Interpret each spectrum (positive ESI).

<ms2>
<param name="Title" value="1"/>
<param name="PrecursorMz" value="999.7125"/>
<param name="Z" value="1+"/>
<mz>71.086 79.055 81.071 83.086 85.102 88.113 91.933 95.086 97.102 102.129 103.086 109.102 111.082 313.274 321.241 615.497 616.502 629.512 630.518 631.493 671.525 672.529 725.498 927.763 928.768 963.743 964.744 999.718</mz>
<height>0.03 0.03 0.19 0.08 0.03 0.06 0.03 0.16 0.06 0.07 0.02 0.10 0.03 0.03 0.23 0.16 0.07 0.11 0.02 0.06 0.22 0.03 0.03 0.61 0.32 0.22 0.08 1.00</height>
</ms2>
Precursor loses HCl to 963.743. Small ions: 109.102 C8H13+, 102.129 C6H16N+, 97.102 C7H13+, 95.086 C7H11+, 88.113 C5H14N+, 83.086 C6H11+, 81.071 C6H9+, 79.055 C6H7+, 71.086 C5H11+. Retention 885 s.

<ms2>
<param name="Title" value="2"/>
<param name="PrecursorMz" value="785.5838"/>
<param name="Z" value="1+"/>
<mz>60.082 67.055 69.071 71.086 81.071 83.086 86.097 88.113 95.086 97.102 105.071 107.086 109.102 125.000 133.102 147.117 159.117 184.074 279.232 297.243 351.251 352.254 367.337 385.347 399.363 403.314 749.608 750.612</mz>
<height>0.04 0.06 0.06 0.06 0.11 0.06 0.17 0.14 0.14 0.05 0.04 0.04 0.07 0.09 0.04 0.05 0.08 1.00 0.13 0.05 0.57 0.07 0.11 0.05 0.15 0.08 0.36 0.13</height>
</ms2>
Tentatively the lipid PC 36:3 (C44H82NO8P, [M+H]+). The selected precursor is its M+1 isotope peak. Retention 886 s.

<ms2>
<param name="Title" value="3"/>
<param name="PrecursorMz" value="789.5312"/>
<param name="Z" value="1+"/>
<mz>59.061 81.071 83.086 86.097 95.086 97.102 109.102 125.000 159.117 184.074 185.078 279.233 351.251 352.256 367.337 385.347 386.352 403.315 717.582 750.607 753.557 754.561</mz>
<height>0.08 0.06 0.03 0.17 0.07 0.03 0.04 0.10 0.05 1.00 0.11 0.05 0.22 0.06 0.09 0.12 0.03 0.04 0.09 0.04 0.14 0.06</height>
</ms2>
Precursor loses HCl to 753.557. Small ions: 95.086 C7H11+, 86.097 C5H12N+, 81.071 C6H9+, 59.061 C2H7N2+. Retention 887 s.

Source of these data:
Organism or sample type: Homo sapiens
Acquired on: Q-Exactive
Preparation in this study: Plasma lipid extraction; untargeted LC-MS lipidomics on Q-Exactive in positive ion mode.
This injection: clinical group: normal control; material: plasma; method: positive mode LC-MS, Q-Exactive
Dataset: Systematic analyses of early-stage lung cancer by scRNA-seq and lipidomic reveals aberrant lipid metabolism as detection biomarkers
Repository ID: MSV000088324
